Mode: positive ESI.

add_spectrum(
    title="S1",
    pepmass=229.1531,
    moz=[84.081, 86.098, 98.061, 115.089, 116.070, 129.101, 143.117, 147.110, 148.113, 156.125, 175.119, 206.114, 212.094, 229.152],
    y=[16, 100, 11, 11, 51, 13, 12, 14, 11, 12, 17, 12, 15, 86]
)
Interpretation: Likely formula C11H20N2O3 ([M+H]+, ion C11H21N2O3+). RT = 136 s

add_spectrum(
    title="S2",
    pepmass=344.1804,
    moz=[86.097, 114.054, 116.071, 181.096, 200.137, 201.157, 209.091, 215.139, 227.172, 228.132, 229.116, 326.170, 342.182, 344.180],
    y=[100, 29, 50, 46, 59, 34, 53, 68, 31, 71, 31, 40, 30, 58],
    label=["C5H12N+", "C5H8NO2+", "C5H10NO2+", "C9H13N2O2+ (C6H13NO4 lost)", "", "", "C10H13N2O3+ (C5H13NO3 lost)", "C10H19N2O3+ (C5H7NO3 lost)", "", "", "", "C15H24N3O5+ (H2O lost)", "", "C15H26N3O6+ (precursor)"]
)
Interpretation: Ion formula probably C15H26N3O6+. This scan alone may not settle the call. RT = 136 s

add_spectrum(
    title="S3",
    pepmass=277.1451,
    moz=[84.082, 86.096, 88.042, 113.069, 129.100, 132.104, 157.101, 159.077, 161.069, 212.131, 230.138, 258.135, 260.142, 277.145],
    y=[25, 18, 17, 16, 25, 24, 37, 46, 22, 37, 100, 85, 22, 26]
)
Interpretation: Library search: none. No formula scored well. Small ions: 157.101 C12H13+, 86.096 C5H12N+. RT = 48 s

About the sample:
Organism or sample type: Mus musculus
MS platform: maXis
Study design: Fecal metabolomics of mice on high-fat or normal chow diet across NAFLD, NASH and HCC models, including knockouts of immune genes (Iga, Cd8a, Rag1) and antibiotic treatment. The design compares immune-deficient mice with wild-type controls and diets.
Strain: C57Bl/6
Material: feces
Time: 6 months
Extract: ethanol-water (9:1)
Health: T1d, NASH driven HCC
Method: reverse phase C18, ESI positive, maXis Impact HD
Antibiotics: none
Treatment: high-fat diet
Project: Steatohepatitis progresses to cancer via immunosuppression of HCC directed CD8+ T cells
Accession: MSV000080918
